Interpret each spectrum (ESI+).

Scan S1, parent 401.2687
**HIGH (30-100%)** 151.0758 [C9H11O2+] / 191.1065 [C12H15O2+]
**MID (10-30%)** 152.0784 / 205.1230 [C13H17O2+]
**LOW (0-10%)** 95.0866 [C7H11+] / 107.0866 [C8H11+] / 121.1007 [C9H13+] / 123.0440 / 123.0816 [C8H11O+] / 133.1005 / 135.0786 / 135.1167 [C10H15+] / 149.1333 [C11H17+] / 163.0765 / 163.1108 / 165.0911 / 173.0978 / 177.0910 [C11H13O2+] / 183.0612 / 192.1104 / 197.0799 / 399.3128
[M+H]+ of C25H36O4; best candidate, uncertain: 11'-carboxy-gamma-tocotrienol, CC(=CCCC1(C)CCc2cc(O)c(C)c(C)c2O1)CCC=C(C)CCC(=O)O. Retention 7.1 min.
Candidates for C25H36O4 [M+H]+, with the chance of each: 11'-carboxy-gamma-tocotrienol, CC(=CCCC1(C)CCc2cc(O)c(C)c(C)c2O1)CCC=C(C)CCC(=O)O (0.56) | none of these (0.44)

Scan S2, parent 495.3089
**HIGH (30-100%)** 98.9846 [H4O4P+] / 155.0105 [C3H8O5P+]
**MID (10-30%)** 173.0219 [C3H10O6P+]
**LOW (0-10%)** 81.0713 / 95.0870 / 97.0662 / 109.1020 / 111.1150 / 116.9948 / 121.1009 / 123.0811 / 123.1175 / 137.0571 / 137.1323 / 156.0147 / 193.0822 / 197.0806 / 209.0795 / 229.0462 / 251.1226 / 493.3157 / 495.3078 [C24H48O8P+ precursor]
Likely formula C24H47O8P ([M+H]+, ion C24H48O8P+). Class: Glycerophospholipids. Retention 7.1 min.

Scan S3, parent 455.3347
**HIGH (30-100%)** 455.3345 [C24H48NaO6+ precursor]
**MID (10-30%)** 115.0367 [C3H8NaO3+]
**LOW (0-10%)** 95.0852 [C7H11+] / 99.0435 [C5H7O2+] / 107.0844 / 109.1016 [C8H13+] / 119.0844 / 121.1037 / 123.0423 / 123.0788 [C6H12NaO+] / 137.0579 [C6H10NaO2+] / 147.1167 [C11H15+] / 149.0968 [C10H13O+] / 149.1301 / 165.0901 [C8H14NaO2+] / 179.0679 / 181.0826 / 189.1631 / 193.0858 / 209.0809 / 237.1116 / 267.1231
Best ion formula, uncertain: C24H48NaO6+. Retention 7.3 min.

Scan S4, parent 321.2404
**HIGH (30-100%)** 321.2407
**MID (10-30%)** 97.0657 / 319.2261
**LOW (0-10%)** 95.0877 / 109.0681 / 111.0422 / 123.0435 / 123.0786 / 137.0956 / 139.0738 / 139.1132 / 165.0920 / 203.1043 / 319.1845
Best ion formula, uncertain: C18H34NaO3+. Retention 7.3 min.

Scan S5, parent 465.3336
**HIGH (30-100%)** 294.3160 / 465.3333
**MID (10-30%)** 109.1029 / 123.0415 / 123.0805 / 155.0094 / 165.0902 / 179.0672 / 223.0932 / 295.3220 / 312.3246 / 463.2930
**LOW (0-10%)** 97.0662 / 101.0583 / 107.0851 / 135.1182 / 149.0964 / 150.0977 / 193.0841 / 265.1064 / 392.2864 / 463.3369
Best ion formula, uncertain: C24H50O6P+. A better scan would help confirm this. Retention 7.3 min.

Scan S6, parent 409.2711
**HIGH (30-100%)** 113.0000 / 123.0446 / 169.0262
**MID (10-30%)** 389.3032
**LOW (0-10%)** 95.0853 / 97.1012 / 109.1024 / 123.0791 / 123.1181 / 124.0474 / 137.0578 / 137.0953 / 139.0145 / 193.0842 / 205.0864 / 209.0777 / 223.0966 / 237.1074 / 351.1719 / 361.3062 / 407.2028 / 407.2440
Small ions: 95.0853 C7H11+. Ranked ion formulas (unconfirmed): C20H42O6P+ (score 0.21, explains 51%). Retention 7.6 min.

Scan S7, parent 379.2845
**HIGH (30-100%)** 123.0436
**MID (10-30%)** 137.0586 / 321.2094 / 357.2288 / 361.2770 / 377.2582
**LOW (0-10%)** 109.1025 [C8H13+] / 121.0637 / 123.0802 [C8H11O+] / 123.1205 / 165.0918 [C10H13O2+] / 181.0852 / 191.1418 / 193.0869 [C11H13O3+] / 209.0818 [C11H13O4+] / 221.1523 / 293.1733 / 319.1538 / 319.2273 [C20H31O3+ (loss of C3H8O)] / 339.2390 / 345.2347 / 377.1963
Best ion formula, uncertain: C23H39O4+. Retention 7.1 min.

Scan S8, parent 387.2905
**HIGH (30-100%)** 165.0911 [C10H13O2+] / 337.2513
**MID (10-30%)** 107.0867 [C8H11+] / 109.0649 [C7H9O+] / 119.0849 / 121.1014 [C9H13+] / 123.0417 / 123.0812 [C8H11O+] / 131.0852 [C10H11+] / 133.1015 [C10H13+] / 135.1176 [C10H15+] / 137.0959 [C9H13O+] / 147.1159 / 159.1173 [C12H15+] / 161.1328 [C12H17+] / 173.1338 [C13H17+] / 175.1495 [C13H19+] / 199.1481 [C15H19+] / 213.1649 [C16H21+] / 243.1744 [C17H23O+] / 355.2623 / 369.2807 [C25H37O2+ (loss of H2O)]
Likely formula C25H38O3 ([M+H]+, ion C25H39O3+). Retention 7.0 min.
Candidates for C25H38O3 [M+H]+, with the chance of each: Dexanabinol, CCCCCCC(C)(C)c1cc(O)c2c(c1)OC(C)(C)C1CC=C(CO)CC21 (0.17) | COC1=CCC2C(C(C)C=CC=C(C)C)CCC2(C)CC2C1C(=O)CC2(C)O (0.05) | none of these (0.78)

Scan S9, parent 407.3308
**HIGH (30-100%)** 149.0958 [C10H13O+] / 189.1278 [C13H17O+]
**MID (10-30%)** 119.0858 [C9H11+] / 133.1003 / 150.1002 / 163.1122 [C11H15O+] / 203.1435 [C14H19O+]
**LOW (0-10%)** 81.0693 [C6H9+] / 93.0702 [C7H9+] / 109.1021 [C8H13+] / 121.0984 / 123.0403 / 123.1161 / 135.1190 / 137.0575 / 161.1341 / 163.0767 / 175.1124 [C12H15O+] / 175.1504 / 189.1653 [C14H21+] / 190.1327 / 405.2988
Best ion formula, uncertain: C29H43O+. This ion alone may not settle the call. Retention 7.3 min.

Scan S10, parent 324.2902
**HIGH (30-100%)** 81.0707 [C6H9+] / 95.0860 [C7H11+] / 109.1017 [C8H13+] / 306.2789
**MID (10-30%)** 62.0611 [C2H8NO+] / 67.0556 / 79.0552 [C6H7+] / 83.0854 [C6H11+] / 91.0552 [C7H7+] / 93.0700 [C7H9+] / 97.0651 [C6H9O+] / 98.0604 [C5H8NO+] / 105.0703 [C8H9+] / 107.0857 [C8H11+] / 119.0862 [C9H11+] / 123.0814 [C8H11O+] / 123.1167 [C9H15+] / 133.1017 [C10H13+] / 135.1166 [C10H15+] / 147.1187 / 263.2345 / 307.2666
Likely formula C20H37NO2 ([M+H]+, ion C20H38NO2+). Retention 7.2 min.

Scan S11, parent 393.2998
**HIGH (30-100%)** 123.0442
**MID (10-30%)** 124.0473 / 347.2956 [C23H39O2+ (loss of CH2O2)] / 375.2893 [C24H39O3+ (loss of H2O)]
**LOW (0-10%)** 83.0847 / 95.0846 / 97.0633 / 107.0856 / 109.1011 / 121.1021 / 123.0811 [C8H11O+] / 123.1176 / 137.0584 / 137.0957 / 149.0590 / 163.0722 / 165.0936 / 221.1216 / 293.1732 / 333.1686 / 337.2003 / 391.2834
Likely formula C24H40O4 ([M+H]+, ion C24H41O4+). A better scan would help confirm this. Retention 7.4 min.

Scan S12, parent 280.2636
**HIGH (30-100%)** 81.0705 [C6H9+] / 93.0703 [C7H9+] / 95.0857 [C7H11+] / 105.0702 [C8H9+] / 109.1013 [C8H13+] / 119.0860 [C9H11+] / 133.1012 [C10H13+]
**MID (10-30%)** 67.0547 [C5H7+] / 69.0704 [C5H9+] / 83.0860 [C6H11+] / 91.0548 [C7H7+] / 97.0645 [C6H9O+] / 97.1020 [C7H13+] / 100.0756 [C5H10NO+] / 107.0854 [C8H11+] / 121.1014 [C9H13+] / 123.1163 [C9H15+] / 135.1170 [C10H15+] / 147.1167 [C11H15+] / 161.1325 / 245.2247 / 263.2362
Tentatively the lipid FA 18:2 amide (C18H33NO, [M+H]+). Retention 7.5 min.

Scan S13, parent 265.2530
**HIGH (30-100%)** 69.0705 [C5H9+] / 79.0546 [C6H7+] / 81.0710 [C6H9+] / 83.0861 [C6H11+] / 93.0703 [C7H9+] / 95.0858 [C7H11+] / 97.0650 [C6H9O+] / 97.1006 [C7H13+] / 107.0864 [C8H11+] / 109.1017 [C8H13+] / 121.1026 / 135.1170 [C10H15+] / 149.1324 [C11H17+] / 163.1474 / 247.2419
**MID (10-30%)** 67.0557 / 91.0536 [C7H7+] / 111.1176 [C8H15+] / 123.1173 [C9H15+] / 137.1340 [C10H17+] / 191.1801 [C14H23+ (loss of C4H10O)] / 265.2511 [C18H33O+ precursor]
Composition C18H33O+; not identified further. Retention 7.2 min.

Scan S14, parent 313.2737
**HIGH (30-100%)** 81.0707 [C6H9+] / 83.0865 [C6H11+] / 91.0546 [C7H7+] / 93.0697 [C7H9+] / 95.0862 [C7H11+] / 97.1022 [C7H13+] / 105.0700 [C8H9+] / 107.0857 [C8H11+] / 109.1013 [C8H13+] / 119.0859 [C9H11+] / 121.1013 [C9H13+] / 133.1013 [C10H13+] / 135.1172 [C10H15+] / 147.1156 / 149.1328 [C11H17+] / 161.1332 [C12H17+]
**MID (10-30%)** 69.0704 [C5H9+] / 79.0554 [C6H7+] / 97.0646 [C6H9O+] / 123.1179 [C9H15+] / 163.1486 [C12H19+] / 175.1486
Likely formula C19H36O3 ([M+H]+, ion C19H37O3+). Retention 7.6 min.

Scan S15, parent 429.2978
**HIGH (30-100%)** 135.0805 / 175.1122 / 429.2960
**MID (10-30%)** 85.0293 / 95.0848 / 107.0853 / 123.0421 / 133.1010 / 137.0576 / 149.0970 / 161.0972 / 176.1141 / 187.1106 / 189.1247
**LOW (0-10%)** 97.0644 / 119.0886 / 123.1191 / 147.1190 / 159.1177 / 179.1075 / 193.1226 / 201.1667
Small ions: 159.1177 C12H15+, 149.0970 C10H13O+, 85.0293 C4H5O2+. Ranked ion formulas (unconfirmed): C25H42NaO4+ (score 0.34, explains 58%). Retention 7.0 min.

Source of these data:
Sample origin: Mus musculus
MS platform: maXis
Preparation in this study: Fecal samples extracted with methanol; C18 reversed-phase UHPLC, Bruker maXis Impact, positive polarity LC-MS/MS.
Material: feces
Extract: methanol
Method: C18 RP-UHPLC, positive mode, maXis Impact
Title: SEED Mouse Fecal
